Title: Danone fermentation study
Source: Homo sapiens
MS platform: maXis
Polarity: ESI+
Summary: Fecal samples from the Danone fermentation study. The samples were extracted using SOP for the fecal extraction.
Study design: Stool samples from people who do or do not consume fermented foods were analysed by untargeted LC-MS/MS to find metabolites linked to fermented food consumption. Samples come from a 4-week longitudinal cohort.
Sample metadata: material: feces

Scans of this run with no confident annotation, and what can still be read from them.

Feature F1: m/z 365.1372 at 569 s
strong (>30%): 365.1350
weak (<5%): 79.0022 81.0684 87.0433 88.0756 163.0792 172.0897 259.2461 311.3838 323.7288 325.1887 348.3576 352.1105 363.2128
Ion formula probably C20H22NaO5+. A better scan would help confirm this.

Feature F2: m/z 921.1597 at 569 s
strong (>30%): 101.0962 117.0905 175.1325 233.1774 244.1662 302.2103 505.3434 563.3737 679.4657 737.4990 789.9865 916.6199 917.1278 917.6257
Fragments with one fitting formula: 101.0962 C6H13O+.

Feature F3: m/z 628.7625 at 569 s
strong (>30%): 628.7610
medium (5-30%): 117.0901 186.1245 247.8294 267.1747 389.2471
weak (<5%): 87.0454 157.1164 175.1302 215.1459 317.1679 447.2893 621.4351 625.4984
Reads as inorganic or metal-containing ion. A better scan would help confirm this.

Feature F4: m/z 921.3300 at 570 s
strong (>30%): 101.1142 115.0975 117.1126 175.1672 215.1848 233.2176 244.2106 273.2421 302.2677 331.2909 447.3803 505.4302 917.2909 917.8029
Fragments with one fitting formula: 117.1126 C4H13N4+, 115.0975 C4H11N4+.

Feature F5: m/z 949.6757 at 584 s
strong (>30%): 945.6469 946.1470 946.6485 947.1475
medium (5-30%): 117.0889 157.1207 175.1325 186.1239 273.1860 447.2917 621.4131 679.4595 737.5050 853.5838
Unknown.

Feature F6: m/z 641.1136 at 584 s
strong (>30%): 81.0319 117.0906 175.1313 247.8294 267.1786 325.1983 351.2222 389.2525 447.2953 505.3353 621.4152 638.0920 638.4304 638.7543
Ion formula probably C30H25O16+. A better scan would help confirm this. Much of the strong signal is not assigned to this ion.

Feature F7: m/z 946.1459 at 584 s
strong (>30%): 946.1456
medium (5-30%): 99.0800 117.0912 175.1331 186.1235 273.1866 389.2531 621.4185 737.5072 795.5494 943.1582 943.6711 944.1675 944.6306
Fragments with one fitting formula: 117.0912 C6H13O2+.

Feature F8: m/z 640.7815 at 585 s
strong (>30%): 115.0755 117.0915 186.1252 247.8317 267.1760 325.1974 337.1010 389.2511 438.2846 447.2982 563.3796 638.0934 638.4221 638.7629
Fragments with one fitting formula: 117.0915 C6H13O2+, 115.0755 C6H11O2+.

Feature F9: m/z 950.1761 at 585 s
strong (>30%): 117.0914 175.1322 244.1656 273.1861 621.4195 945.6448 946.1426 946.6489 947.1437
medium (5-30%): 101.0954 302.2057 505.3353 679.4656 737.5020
Fragments with one fitting formula: 117.0914 C6H13O2+.

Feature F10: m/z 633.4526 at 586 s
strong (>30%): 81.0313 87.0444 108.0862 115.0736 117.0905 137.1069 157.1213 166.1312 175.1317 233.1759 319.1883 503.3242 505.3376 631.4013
Fragments with one fitting formula: 137.1069 C8H13N2+, 87.0444 C4H7O2+.

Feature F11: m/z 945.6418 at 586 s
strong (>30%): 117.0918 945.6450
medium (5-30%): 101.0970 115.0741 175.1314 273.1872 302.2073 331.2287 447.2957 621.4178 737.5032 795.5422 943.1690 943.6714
Fragments with one fitting formula: 117.0918 C6H13O2+.

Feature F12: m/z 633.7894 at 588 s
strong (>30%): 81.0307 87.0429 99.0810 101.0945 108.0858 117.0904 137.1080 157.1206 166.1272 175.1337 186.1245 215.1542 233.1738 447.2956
Fragments with one fitting formula: 137.1080 C8H13N2+, 99.0810 C6H11O+.

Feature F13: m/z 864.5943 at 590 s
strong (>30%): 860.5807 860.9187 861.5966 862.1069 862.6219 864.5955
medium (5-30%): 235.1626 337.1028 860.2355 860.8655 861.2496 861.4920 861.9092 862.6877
Not annotated.

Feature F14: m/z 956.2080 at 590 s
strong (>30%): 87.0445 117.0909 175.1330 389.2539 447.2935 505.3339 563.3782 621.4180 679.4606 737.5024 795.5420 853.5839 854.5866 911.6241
Fragments with one fitting formula: 87.0445 C4H7O2+.

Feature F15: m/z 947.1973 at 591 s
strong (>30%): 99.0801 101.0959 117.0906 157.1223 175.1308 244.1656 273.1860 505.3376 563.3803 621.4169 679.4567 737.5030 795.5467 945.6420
Fragments with one fitting formula: 157.1223 C9H17O2+.

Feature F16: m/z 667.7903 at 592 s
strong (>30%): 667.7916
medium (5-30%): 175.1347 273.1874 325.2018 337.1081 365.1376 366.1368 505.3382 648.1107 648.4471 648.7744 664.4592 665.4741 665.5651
Reads as inorganic or metal-containing ion. A better scan would help confirm this.

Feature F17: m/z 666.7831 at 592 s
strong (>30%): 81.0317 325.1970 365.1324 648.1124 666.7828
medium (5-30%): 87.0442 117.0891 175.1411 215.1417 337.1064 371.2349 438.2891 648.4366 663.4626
Reads as inorganic or metal-containing ion. A better scan would help confirm this.

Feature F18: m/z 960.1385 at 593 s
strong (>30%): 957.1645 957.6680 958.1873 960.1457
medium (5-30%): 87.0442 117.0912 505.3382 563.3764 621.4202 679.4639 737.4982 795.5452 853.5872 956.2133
Fragments with one fitting formula: 117.0912 C6H13O2+, 87.0442 C4H7O2+.

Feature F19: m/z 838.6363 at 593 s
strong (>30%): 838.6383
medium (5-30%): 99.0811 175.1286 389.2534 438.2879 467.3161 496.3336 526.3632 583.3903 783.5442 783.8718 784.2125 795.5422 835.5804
Ion formula probably C46H89NNaO10+. Another ion of the same compound would help confirm this.

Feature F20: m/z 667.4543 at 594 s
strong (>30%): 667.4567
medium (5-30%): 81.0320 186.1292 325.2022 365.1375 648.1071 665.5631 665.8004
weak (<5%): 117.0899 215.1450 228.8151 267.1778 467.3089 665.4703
Unknown.

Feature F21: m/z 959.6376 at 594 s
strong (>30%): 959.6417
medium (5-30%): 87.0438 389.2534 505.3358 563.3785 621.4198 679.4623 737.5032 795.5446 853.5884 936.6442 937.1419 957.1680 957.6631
Fragments with one fitting formula: 87.0438 C4H7O2+.

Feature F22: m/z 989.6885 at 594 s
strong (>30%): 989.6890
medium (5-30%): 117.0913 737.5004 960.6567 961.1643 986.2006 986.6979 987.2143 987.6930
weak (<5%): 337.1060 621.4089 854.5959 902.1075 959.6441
Fragments with one fitting formula: 117.0913 C6H13O2+.

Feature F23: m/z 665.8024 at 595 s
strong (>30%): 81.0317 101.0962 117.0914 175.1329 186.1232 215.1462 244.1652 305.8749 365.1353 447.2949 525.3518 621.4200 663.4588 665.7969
Reads as inorganic or metal-containing ion. A better scan would help confirm this.

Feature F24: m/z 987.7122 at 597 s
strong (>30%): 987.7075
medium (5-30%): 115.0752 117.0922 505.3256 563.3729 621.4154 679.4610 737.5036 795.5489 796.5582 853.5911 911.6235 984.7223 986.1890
No annotation.

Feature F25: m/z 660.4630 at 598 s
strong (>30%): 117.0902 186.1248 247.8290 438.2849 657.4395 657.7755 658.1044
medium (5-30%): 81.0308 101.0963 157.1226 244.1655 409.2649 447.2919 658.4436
Fragments with one fitting formula: 157.1226 C9H17O2+, 101.0963 C6H13O+.

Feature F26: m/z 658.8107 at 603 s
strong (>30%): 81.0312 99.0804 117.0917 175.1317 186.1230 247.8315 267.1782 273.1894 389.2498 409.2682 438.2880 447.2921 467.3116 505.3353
Fragments with one fitting formula: 117.0917 C6H13O2+, 99.0804 C6H11O+.

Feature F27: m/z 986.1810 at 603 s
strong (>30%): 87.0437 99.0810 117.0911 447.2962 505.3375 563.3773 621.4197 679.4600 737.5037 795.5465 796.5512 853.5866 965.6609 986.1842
Fragments with one fitting formula: 117.0911 C6H13O2+, 99.0810 C6H11O+, 87.0437 C4H7O2+.

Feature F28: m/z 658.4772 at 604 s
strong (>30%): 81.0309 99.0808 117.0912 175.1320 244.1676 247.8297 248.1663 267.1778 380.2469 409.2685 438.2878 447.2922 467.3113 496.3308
Fragments with one fitting formula: 117.0912 C6H13O2+, 99.0808 C6H11O+.

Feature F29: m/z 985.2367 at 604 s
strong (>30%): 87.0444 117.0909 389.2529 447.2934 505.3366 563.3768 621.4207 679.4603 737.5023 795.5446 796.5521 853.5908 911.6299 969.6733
Fragments with one fitting formula: 87.0444 C4H7O2+.
